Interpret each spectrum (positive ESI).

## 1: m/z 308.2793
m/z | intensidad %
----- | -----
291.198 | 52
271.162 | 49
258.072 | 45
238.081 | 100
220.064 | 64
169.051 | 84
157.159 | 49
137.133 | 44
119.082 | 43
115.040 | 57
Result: No annotation. RT = 77 s

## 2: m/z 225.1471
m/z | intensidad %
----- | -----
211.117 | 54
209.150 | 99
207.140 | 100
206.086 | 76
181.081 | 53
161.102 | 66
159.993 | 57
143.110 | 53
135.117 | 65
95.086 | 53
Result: Best ion formula, uncertain: C13H21O3+. The call may need more than this one scan. Much of the strong signal is not assigned to this ion. RT = 84 s

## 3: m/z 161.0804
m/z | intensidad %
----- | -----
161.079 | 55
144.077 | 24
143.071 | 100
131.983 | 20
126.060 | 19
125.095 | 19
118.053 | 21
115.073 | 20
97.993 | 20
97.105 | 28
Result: Formula candidates: C7H13O4+ (16% of fragment height). By mass alone: 143.071 C7H11O3+. RT = 144 s

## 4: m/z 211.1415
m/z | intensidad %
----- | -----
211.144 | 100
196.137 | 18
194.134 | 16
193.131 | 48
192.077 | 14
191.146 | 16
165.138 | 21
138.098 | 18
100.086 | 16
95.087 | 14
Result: Neutral losses: H2O to 193.131. RT = 153 s

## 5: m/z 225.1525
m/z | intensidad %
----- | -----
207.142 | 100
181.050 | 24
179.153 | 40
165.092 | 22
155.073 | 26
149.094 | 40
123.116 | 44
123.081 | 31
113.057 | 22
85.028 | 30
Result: Neutral losses: H2O to 207.142. RT = 168 s

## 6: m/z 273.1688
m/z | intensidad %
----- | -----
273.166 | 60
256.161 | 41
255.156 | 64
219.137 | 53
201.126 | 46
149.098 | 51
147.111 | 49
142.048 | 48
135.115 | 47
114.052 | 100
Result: Neutral losses: 3 H2O to 219.137. RT = 170 s

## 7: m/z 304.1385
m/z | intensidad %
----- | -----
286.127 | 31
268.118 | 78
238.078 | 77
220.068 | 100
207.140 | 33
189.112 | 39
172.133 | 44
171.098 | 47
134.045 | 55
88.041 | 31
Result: Neutral losses: H2O to 286.127, 2 H2O to 268.118. RT = 178 s

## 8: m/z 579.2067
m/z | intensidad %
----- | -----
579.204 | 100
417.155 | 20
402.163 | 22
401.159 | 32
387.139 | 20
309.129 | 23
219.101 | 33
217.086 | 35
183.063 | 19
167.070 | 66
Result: Best ion formula, uncertain: C28H35O13+. Estimated probability 0.59. RT = 179 s.
Annotated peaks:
167.070 C9H11O3+
217.086 C13H13O3+
219.101 C13H15O3+
309.129 C23H17O+
401.159 C22H25O7+ loss of C6H10O6
417.155 C22H25O8+ loss of C6H10O5
579.204 precursor

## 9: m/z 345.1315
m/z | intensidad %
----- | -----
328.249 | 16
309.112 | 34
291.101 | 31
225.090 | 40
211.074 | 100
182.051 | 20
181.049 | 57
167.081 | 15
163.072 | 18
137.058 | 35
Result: Best ion formula, uncertain: C19H21O6+. A better scan would help confirm this. RT = 182 s

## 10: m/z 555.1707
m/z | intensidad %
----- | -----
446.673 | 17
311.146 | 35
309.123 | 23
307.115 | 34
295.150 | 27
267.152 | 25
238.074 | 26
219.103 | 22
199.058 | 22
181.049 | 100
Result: Best ion formula, uncertain: C25H31O14+. RT = 186 s

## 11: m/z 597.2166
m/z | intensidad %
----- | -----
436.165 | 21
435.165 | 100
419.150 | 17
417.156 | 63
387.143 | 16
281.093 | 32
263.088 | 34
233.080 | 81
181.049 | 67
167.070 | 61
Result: Best ion formula, uncertain: C28H37O14+. Estimated probability 0.57. RT = 192 s.
Annotated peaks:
167.070 C9H11O3+
181.049 C9H9O4+
233.080 C13H13O4+
387.143 C21H23O7+
417.156 C22H25O8+ loss of C6H12O6
419.150 C25H23O6+ loss of C3H14O8
435.165 C22H27O9+ loss of C6H10O5
Chance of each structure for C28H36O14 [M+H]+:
COc1cc(C(=O)C2COC(c3cc(OC)c(OC4OC(CO)C(O)C(O)C4O)c(OC)c3)C2CO)cc(OC)c1O 0.13
COc1cc(C(=O)C2COC(c3cc(OC)c(O)c(OC)c3)C2COC2OC(CO)C(O)C(O)C2O)cc(OC)c1O 0.07
other 0.80

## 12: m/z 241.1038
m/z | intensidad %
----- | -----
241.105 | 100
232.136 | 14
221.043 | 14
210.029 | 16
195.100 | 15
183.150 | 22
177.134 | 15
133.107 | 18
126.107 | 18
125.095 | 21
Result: Best ion formula, uncertain: C10H18NaO5+. Another ion of the same compound would help confirm this. Much of the strong signal is not assigned to this ion. RT = 193 s

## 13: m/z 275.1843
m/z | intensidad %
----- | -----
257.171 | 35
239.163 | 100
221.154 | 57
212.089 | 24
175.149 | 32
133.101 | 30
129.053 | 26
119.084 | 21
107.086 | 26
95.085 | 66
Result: Best ion formula, uncertain: C14H27O5+. RT = 195 s

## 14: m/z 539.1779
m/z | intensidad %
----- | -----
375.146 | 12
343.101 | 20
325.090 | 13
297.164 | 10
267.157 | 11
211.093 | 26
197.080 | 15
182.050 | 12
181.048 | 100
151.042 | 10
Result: Best ion formula, uncertain: C25H31O13+. RT = 197 s

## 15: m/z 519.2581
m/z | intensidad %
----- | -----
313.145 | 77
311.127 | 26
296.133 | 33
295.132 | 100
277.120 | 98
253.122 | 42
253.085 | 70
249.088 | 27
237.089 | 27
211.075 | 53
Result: Best ion formula, uncertain: C28H39O9+. Estimated probability 0.64. RT = 199 s.
Annotated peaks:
211.075 C14H11O2+
253.085 C16H13O3+
253.122 C17H17O2+
295.132 C19H19O3+
311.127 C19H19O4+
313.145 C19H21O4+
Chance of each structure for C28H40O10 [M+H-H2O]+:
CCC(O)(CC(=O)OC1C(=O)OC2CC3C(C)=CC(=O)C(O)C3(C)C3C4(O)OCC23C1C(C)C4O)C(C)C 0.30
other 0.70

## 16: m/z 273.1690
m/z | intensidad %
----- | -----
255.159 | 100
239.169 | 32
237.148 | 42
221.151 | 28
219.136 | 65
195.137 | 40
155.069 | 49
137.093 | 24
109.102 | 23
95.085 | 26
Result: Best ion formula, uncertain: C14H25O5+. A better scan would help confirm this. Much of the strong signal is not assigned to this ion. RT = 202 s

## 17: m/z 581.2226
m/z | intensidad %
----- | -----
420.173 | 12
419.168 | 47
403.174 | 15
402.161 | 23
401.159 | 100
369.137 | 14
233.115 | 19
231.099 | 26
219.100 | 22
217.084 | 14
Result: Neutral losses: C6H10O5 to 419.168, C6H12O6 to 401.159. RT = 205 s

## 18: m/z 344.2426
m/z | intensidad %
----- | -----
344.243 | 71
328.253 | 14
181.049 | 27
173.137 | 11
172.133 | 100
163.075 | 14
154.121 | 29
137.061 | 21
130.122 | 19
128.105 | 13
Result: Best ion formula, uncertain: C18H34NO5+. Estimated probability 0.57. RT = 209 s.
Annotated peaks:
130.122 C7H16NO+
137.061 C8H9O2+
163.075 C10H11O2+ loss of C8H23NO3
172.133 C9H18NO2+ loss of C9H16O3
181.049 C9H9O4+ loss of C9H25NO
344.243 precursor

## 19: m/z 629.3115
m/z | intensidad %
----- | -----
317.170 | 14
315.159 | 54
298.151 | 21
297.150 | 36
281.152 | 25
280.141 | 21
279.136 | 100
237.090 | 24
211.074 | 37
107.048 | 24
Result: Ion formula C38H45O8+; adduct and structure open. Another ion of the same compound would help confirm this. Estimated probability 0.92. RT = 223 s.
Annotated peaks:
107.048 C7H7O+
211.074 C14H11O2+
237.090 C16H13O2+
281.152 C19H21O2+
297.150 C19H21O3+
315.159 C19H23O4+

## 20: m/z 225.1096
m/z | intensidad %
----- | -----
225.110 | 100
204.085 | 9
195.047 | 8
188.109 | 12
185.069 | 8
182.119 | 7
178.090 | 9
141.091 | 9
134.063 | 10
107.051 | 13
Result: Ion formula C10H18NaO4+; adduct and structure open. Another ion of the same compound would help confirm this. RT = 224 s

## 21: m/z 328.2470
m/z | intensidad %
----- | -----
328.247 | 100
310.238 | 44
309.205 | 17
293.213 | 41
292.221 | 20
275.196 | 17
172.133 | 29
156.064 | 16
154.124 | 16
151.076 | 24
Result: Best ion formula, uncertain: C18H34NO4+. RT = 224 s

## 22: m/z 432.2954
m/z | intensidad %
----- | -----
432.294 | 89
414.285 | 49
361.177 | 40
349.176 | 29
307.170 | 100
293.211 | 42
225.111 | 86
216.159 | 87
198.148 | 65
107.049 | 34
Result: Neutral losses: H2O to 414.285. RT = 230 s

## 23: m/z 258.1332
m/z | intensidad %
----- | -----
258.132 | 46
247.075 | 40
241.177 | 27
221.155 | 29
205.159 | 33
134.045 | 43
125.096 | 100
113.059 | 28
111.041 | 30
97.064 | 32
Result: No annotation. RT = 237 s

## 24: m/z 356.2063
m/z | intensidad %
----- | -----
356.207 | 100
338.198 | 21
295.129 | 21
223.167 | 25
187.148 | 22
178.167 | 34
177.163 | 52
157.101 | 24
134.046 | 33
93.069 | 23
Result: By mass alone: 157.101 C12H13+, 93.069 C7H9+. RT = 239 s

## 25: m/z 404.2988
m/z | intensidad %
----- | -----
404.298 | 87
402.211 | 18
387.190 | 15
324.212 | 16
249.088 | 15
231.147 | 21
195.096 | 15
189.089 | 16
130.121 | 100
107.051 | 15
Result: No confident match or formula. RT = 241 s

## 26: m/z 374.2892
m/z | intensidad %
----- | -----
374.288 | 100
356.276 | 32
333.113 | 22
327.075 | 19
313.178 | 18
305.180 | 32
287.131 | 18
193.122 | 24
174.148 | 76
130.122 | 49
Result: Best ion formula, uncertain: C20H40NO5+. The call may need more than this one scan. Much of the strong signal is not assigned to this ion. RT = 246 s

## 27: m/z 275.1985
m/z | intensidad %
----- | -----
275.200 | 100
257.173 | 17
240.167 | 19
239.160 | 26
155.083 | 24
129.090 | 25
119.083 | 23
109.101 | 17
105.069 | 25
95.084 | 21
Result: Best ion formula, uncertain: C16H28NaO2+. Much of the strong signal is not assigned to this ion. RT = 252 s

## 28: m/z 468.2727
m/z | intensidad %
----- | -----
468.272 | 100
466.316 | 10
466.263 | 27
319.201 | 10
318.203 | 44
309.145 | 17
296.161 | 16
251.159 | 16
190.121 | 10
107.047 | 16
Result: Not annotated. RT = 253 s

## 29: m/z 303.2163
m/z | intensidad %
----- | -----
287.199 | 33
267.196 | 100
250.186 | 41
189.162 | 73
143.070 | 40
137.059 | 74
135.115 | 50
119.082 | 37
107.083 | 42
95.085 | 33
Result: Best ion formula, uncertain: C16H31O5+. Much of the strong signal is not assigned to this ion. RT = 262 s

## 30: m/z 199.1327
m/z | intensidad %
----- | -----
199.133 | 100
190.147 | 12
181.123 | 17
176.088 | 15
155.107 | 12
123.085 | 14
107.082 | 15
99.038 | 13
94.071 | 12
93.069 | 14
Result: Best ion formula, uncertain: C11H19O3+. RT = 272 s

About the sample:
Listed for the study as a whole: Homo sapiens, environmental samples
Instrument: maXis
Preparation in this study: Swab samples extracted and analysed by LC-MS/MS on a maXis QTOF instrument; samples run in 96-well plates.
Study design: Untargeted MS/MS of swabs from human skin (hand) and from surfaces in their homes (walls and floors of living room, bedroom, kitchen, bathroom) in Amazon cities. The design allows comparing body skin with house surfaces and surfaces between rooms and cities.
Material: house floor surface
Study: Amazon skin and environmental samples
